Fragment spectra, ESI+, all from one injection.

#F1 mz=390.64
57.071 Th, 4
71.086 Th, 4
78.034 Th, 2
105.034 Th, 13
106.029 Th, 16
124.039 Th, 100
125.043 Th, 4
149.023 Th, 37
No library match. No confident formula. Small ions: 149.023 C8H5O3+, 124.039 C6H6NO2+. Commonly read as 149.023 (phthalate), though other structures fit. tR 4.7 min.

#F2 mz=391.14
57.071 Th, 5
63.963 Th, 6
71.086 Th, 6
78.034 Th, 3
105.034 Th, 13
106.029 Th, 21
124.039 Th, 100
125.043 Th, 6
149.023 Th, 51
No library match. No confident formula. Small ions: 149.023 C8H5O3+, 124.039 C6H6NO2+, 71.086 C5H11+. Commonly read as 149.023 (phthalate), though other structures fit. tR 4.7 min.

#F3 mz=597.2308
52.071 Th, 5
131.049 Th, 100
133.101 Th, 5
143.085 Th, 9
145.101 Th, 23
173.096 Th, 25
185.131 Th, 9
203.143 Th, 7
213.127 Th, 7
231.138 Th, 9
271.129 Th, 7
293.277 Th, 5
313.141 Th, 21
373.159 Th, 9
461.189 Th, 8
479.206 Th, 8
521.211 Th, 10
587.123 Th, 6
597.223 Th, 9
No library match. No confident formula. Small ions: 145.101 C11H13+, 143.085 C11H11+, 133.101 C10H13+. tR 4.7 min.

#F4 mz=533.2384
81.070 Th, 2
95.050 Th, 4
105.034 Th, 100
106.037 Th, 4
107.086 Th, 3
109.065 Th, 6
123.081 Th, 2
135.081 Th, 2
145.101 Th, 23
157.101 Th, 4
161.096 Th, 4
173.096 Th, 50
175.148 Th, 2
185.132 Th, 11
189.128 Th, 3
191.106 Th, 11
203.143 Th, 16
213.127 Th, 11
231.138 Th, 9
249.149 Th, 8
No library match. No confident formula. Small ions: 145.101 C11H13+, 109.065 C7H9O+. tR 4.8 min.

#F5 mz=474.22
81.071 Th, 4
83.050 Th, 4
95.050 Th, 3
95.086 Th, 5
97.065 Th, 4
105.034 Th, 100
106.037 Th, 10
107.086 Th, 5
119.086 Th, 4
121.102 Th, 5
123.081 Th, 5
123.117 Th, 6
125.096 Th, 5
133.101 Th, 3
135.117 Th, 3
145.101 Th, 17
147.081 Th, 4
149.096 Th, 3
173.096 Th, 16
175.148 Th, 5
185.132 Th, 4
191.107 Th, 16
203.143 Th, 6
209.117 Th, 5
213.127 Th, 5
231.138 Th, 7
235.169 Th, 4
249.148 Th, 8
Ion formula C26H33O8+; adduct and structure open. Likely class: Prenol lipids. What was isolated is the M+1 isotope of that ion. (p = 0.91). tR 4.8 min.

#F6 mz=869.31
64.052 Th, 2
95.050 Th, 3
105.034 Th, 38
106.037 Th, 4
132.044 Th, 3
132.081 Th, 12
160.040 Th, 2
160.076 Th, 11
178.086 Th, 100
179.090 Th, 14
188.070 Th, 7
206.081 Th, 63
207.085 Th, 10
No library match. No confident formula. Small ions: 160.076 C10H10NO+, 132.081 C9H10N+. tR 4.9 min.

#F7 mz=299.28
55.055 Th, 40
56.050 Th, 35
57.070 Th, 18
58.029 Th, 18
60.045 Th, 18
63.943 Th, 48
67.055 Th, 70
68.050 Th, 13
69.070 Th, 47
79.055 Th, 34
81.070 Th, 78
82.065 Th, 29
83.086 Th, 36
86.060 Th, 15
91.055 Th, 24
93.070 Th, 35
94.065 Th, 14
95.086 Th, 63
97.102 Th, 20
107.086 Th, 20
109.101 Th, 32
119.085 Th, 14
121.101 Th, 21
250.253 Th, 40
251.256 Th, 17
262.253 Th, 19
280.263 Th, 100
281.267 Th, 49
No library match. No confident formula. Small ions: 95.086 C7H11+, 83.086 C6H11+, 81.070 C6H9+, 69.070 C5H9+, 67.055 C5H7+. tR 4.9 min.

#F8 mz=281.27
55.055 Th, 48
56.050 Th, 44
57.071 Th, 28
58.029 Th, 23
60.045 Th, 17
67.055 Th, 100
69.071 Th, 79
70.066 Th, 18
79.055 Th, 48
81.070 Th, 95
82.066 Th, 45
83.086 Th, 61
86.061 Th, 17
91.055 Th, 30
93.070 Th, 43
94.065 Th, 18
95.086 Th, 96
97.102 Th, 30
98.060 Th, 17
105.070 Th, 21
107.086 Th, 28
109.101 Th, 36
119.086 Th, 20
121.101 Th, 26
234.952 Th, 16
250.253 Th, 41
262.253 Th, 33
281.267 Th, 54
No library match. No confident formula. Small ions: 82.066 C5H8N+, 81.070 C6H9+, 79.055 C6H7+, 69.071 C5H9+, 67.055 C5H7+. tR 4.9 min.

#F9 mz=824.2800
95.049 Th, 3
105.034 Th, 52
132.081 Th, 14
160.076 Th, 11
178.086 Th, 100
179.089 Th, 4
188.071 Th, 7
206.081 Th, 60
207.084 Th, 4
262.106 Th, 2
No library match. No confident formula. Small ions: 160.076 C10H10NO+, 132.081 C9H10N+. tR 5.0 min.

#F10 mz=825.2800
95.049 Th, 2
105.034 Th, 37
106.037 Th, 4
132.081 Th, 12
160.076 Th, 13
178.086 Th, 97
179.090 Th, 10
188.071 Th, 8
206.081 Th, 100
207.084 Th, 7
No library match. No confident formula. Small ions: 160.076 C10H10NO+, 132.081 C9H10N+. tR 5.0 min.

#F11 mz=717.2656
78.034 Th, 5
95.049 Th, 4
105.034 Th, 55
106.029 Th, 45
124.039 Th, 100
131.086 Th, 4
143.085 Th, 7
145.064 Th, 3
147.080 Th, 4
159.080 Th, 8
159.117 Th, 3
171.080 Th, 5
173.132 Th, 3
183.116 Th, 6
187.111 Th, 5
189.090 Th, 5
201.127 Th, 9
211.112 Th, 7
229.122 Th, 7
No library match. No confident formula. Small ions: 143.085 C11H11+, 124.039 C6H6NO2+. tR 5.0 min.

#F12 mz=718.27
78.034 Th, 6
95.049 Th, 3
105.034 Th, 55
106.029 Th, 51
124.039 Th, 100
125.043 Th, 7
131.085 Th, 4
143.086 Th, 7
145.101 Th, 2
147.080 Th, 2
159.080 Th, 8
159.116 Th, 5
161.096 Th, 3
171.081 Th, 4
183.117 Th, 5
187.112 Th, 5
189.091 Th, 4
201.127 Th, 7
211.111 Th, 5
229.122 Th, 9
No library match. No confident formula. Small ions: 143.086 C11H11+, 124.039 C6H6NO2+, 78.034 C5H4N+. tR 5.0 min.

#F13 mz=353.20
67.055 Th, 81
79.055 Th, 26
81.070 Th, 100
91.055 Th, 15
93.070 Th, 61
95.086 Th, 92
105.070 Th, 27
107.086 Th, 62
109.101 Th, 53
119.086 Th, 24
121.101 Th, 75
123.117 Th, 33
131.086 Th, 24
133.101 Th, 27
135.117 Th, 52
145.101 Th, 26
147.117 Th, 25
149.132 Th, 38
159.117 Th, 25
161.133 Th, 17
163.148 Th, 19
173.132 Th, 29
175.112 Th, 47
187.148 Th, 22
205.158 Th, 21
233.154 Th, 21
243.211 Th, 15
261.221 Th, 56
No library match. No confident formula. Small ions: 121.101 C9H13+, 107.086 C8H11+, 95.086 C7H11+, 81.070 C6H9+, 67.055 C5H7+. tR 5.2 min.

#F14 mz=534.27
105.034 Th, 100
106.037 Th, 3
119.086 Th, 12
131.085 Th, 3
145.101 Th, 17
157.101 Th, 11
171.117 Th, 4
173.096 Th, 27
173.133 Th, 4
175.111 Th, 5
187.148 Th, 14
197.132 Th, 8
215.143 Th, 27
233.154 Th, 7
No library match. No confident formula. Small ions: 145.101 C11H13+, 119.086 C9H11+. tR 5.6 min.

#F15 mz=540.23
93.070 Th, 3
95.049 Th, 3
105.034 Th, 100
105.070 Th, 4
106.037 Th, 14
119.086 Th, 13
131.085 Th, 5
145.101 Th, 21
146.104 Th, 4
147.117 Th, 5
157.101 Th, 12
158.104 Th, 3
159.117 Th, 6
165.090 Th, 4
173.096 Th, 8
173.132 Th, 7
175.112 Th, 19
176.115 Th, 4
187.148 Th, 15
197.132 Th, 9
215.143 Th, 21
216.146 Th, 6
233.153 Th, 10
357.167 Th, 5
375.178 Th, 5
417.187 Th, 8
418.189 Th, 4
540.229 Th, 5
Ion C28H36NaO9+, likely [M+Na]+ of C28H36O9; structure open. What was isolated is the M+1 isotope of that ion. (p = 0.78). tR 5.6 min.

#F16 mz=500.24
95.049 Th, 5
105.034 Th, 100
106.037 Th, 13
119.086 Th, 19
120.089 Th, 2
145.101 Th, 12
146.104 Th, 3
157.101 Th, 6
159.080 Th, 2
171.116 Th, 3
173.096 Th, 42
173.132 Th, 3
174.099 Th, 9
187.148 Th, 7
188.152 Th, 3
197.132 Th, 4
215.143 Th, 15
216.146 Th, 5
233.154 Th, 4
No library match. No confident formula. Small ions: 157.101 C12H13+, 145.101 C11H13+, 119.086 C9H11+, 95.049 C6H7O+. tR 5.6 min.

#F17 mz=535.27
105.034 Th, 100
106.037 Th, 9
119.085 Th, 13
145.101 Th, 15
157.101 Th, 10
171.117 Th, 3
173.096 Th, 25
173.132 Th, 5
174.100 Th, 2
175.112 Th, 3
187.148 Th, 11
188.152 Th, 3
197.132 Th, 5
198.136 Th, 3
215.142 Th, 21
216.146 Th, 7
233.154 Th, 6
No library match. No confident formula. Small ions: 157.101 C12H13+, 119.085 C9H11+. tR 5.6 min.

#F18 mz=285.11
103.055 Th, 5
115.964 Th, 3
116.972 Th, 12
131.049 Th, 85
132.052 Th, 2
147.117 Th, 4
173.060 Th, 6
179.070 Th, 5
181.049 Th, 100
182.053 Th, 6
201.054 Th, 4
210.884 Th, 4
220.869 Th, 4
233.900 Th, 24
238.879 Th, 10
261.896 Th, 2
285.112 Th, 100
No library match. No confident formula. Small ions: 103.055 C8H7+. tR 5.7 min.

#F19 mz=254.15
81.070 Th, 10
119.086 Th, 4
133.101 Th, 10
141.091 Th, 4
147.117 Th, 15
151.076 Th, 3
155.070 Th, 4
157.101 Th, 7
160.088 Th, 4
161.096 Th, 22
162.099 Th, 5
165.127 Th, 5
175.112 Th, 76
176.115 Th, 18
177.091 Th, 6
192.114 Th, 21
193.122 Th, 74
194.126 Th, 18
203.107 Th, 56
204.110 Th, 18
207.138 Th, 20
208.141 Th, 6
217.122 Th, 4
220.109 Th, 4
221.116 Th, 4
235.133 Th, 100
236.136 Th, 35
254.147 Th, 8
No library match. No confident formula. Small ions: 157.101 C12H13+, 147.117 C11H15+, 133.101 C10H13+, 81.070 C6H9+. tR 5.8 min.

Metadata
Species: Euphorbiaceae
MS platform: Q-Exactive Plus
Preparation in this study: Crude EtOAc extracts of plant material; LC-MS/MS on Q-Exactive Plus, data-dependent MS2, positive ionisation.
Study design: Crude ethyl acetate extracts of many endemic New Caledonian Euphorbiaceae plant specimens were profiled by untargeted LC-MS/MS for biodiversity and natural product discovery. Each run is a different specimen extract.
Method: Q-Exactive Plus, ddMS2, positive mode
Setting: New Caledonia
Extract: ethyl acetate
Material: plant crude extract
Dataset: New Caledonian Euphorbiaceae part2
